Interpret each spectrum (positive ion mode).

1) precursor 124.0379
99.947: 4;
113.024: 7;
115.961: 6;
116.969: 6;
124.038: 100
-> Tentative composition C6H6NO2+. This scan alone may not settle the call. tR 8.3 min.

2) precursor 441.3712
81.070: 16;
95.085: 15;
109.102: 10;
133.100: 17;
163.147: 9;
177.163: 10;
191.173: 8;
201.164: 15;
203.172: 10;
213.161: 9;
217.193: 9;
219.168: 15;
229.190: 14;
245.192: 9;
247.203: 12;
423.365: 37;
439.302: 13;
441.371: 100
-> Ion formula C30H49O2+; adduct and structure open. tR 8.4 min.
Peak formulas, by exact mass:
  81.070 C6H9+
  95.085 C7H11+
  109.102 C8H13+
  133.100 C10H13+
  163.147 C12H19+
  177.163 C13H21+
  201.164 C15H21+
  213.161 C16H21+
  217.193 C16H25+
  247.203 C17H27O+
  441.371 precursor
Candidates, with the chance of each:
  soyasapogenol B, CC1(C)CC(O)C2(C)CCC3(C)C(=CCC4C5(C)CCC(O)C(C)(CO)C5CCC43C)C2C1 as [M+H-H2O]+ 0.10
  Soyaspongenol C, CC1(C)C=CC2(C)CCC3(C)C(=CCC4C5(C)CCC(O)C(C)(CO)C5CCC43C)C2C1 as [M+H]+ 0.06
  CC12CCC(C3(C)CO3)C1C1CCC3C4(C)CCC(=O)C(C)(C)C4CCC3(C)C1(C)CC2 as [M+H]+ 0.03
  something else 0.81

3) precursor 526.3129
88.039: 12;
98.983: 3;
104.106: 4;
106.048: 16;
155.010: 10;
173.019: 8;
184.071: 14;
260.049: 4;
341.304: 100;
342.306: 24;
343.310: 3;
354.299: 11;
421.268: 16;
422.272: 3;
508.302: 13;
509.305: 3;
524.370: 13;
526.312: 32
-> Likely the lipid LPS 18:0 (C24H48NO9P, [M+H]+). tR 8.4 min.
Peak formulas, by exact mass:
  88.039 C3H6NO2+
  106.048 C3H8NO3+
  173.019 C3H10O6P+
  184.071 C5H15NO4P+
  341.304 C21H41O3+
  354.299 C21H40NO3+
  421.268 C21H42O6P+
  508.302 C24H47NO8P+ (loss of H2O)
  526.312 precursor

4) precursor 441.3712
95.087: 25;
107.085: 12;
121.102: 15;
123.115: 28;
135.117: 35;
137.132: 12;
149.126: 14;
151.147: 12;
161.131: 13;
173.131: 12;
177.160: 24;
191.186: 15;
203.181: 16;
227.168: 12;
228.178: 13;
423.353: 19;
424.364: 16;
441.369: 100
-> Ion formula C30H49O2+; adduct and structure open. tR 8.4 min.

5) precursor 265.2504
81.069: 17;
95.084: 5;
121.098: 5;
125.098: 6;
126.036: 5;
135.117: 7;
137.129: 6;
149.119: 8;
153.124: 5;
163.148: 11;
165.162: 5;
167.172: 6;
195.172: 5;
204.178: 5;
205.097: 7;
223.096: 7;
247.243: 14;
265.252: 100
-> Ion formula C18H33O+; adduct and structure open. tR 8.5 min.

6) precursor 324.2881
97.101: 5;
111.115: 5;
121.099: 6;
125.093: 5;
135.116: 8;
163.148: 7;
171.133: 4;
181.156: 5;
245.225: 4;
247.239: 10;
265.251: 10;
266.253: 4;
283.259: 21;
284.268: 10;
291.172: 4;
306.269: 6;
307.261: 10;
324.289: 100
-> Tentative composition C20H38NO2+. tR 8.5 min.
Peak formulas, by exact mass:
  97.101 C7H13+
  111.115 C8H15+
  121.099 C9H13+
  135.116 C10H15+
  163.148 C12H19+
  181.156 C12H21O+
  245.225 C18H29+ (loss of C2H9NO2)
  247.239 C18H31+ (loss of C2H7NO2)
  265.251 C18H33O+ (loss of C2H5NO)
  283.259 C18H35O2+ (loss of C2H3N)
  307.261 C20H35O2+ (loss of NH3)
  324.289 precursor

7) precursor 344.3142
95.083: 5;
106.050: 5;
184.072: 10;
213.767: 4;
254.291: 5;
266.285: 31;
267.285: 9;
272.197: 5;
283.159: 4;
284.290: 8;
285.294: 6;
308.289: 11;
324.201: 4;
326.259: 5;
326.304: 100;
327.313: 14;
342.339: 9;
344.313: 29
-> A weak lead: Cer 20:0;O2, C20H41NO3, [M+H]+. This scan alone may not settle the call. tR 8.5 min.
Peak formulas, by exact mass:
  106.050 C3H8NO3+
  284.290 C18H38NO+ (loss of C2H4O2)
  326.304 C20H40NO2+ (loss of H2O)
  344.313 precursor

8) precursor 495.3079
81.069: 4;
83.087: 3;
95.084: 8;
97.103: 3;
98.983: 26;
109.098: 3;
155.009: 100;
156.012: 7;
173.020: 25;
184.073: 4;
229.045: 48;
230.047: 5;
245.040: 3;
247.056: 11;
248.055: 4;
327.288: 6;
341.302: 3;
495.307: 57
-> Likely the lipid LPG O-18:2 (C24H47O8P, [M+H]+). tR 8.5 min.
Peak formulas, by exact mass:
  81.069 C6H9+
  95.084 C7H11+
  98.983 H4O4P+
  155.009 C3H8O5P+
  173.020 C3H10O6P+
  229.045 C6H14O7P+
  327.288 C20H39O3+
  495.307 precursor

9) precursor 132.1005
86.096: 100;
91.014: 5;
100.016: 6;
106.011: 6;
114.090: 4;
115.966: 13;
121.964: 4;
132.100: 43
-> Tentatively Leucine, CC(C)CC(N)C(=O)O or a related isomer (C6H13NO2, [M+H]+). tR 8.5 min.
Peak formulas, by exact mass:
  86.096 C5H12N+ (loss of CH2O2)
  114.090 C6H12NO+ (loss of H2O)
  132.100 precursor
Candidates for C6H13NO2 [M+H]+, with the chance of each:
  Leucine, CC(C)CC(N)C(=O)O 0.51
  Isoleucine, CCC(C)C(N)C(=O)O 0.07
  something else 0.42

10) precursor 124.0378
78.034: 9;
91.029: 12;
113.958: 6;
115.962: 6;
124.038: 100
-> Tentative composition C6H6NO2+. tR 8.5 min.

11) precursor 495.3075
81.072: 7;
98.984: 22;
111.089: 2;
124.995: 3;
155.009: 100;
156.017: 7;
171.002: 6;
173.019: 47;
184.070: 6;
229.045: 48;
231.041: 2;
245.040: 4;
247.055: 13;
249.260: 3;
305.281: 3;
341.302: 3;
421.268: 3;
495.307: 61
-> Likely the lipid LPG O-18:2 (C24H47O8P, [M+H]+). tR 8.5 min.
Peak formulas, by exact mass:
  98.984 H4O4P+
  155.009 C3H8O5P+
  171.002 C3H8O6P+
  173.019 C3H10O6P+
  245.040 C6H14O8P+
  495.307 precursor

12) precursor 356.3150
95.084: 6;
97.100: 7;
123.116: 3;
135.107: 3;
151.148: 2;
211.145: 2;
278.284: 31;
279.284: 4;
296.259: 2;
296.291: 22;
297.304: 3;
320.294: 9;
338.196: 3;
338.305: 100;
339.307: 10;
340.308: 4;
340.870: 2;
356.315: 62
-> A weak lead: Cer 21:1;O2, C21H41NO3, [M+H]+. tR 8.6 min.
Peak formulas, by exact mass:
  95.084 C7H11+
  97.100 C7H13+
  278.284 C19H36N+ (loss of C2H6O3)
  296.291 C19H38NO+ (loss of C2H4O2)
  320.294 C21H38NO+ (loss of 2 H2O)
  338.305 C21H40NO2+ (loss of H2O)
  356.315 precursor

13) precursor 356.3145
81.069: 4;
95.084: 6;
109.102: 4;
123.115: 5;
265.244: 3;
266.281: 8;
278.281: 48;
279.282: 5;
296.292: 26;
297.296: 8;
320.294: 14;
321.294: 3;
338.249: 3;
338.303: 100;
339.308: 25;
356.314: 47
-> A weak lead: Cer 21:1;O2, C21H41NO3, [M+H]+. tR 8.6 min.
Peak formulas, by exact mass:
  95.084 C7H11+
  109.102 C8H13+
  123.115 C9H15+
  266.281 C18H36N+ (loss of C3H6O3)
  278.281 C19H36N+ (loss of C2H6O3)
  296.292 C19H38NO+ (loss of C2H4O2)
  320.294 C21H38NO+ (loss of 2 H2O)
  338.303 C21H40NO2+ (loss of H2O)
  356.314 precursor

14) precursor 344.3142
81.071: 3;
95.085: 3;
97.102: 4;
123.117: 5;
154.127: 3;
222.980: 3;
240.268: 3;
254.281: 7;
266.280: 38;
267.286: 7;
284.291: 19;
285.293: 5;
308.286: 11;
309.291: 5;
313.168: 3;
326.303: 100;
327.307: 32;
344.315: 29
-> Likely the lipid Cer 20:0;O2 (C20H41NO3, [M+H]+). tR 8.6 min.
Peak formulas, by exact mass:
  97.102 C7H13+
  123.117 C9H15+
  254.281 C17H36N+ (loss of C3H6O3)
  266.280 C18H36N+ (loss of C2H6O3)
  284.291 C18H38NO+ (loss of C2H4O2)
  326.303 C20H40NO2+ (loss of H2O)
  344.315 precursor

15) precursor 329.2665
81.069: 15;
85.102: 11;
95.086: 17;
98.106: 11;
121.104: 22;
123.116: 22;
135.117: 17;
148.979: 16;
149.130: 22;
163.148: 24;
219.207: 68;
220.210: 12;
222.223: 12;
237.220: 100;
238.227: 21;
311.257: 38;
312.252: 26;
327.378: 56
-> A weak lead: MG 16:1, C19H36O4, [M+H]+. tR 8.7 min.
Peak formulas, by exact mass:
  81.069 C6H9+
  95.086 C7H11+
  123.116 C9H15+
  135.117 C10H15+
  149.130 C11H17+
  163.148 C12H19+
  219.207 C16H27+
  237.220 C16H29O+ (loss of C3H8O3)
  311.257 C19H35O3+ (loss of H2O)

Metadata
Organism: Mus musculus
Mass spectrometer: maXis
Study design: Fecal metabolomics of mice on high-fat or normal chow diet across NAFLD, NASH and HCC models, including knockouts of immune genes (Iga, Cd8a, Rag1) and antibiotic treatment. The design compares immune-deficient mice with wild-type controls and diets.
Run details: method: reverse phase C18, ESI positive, maXis Impact HD; treatment: normal chow diet; genotype: wild type; health: NASH,lean, adenomas; material: feces; strain: C57Bl/6; extract: ethanol-water (9:1); time: 11 months; antibiotics: none
Data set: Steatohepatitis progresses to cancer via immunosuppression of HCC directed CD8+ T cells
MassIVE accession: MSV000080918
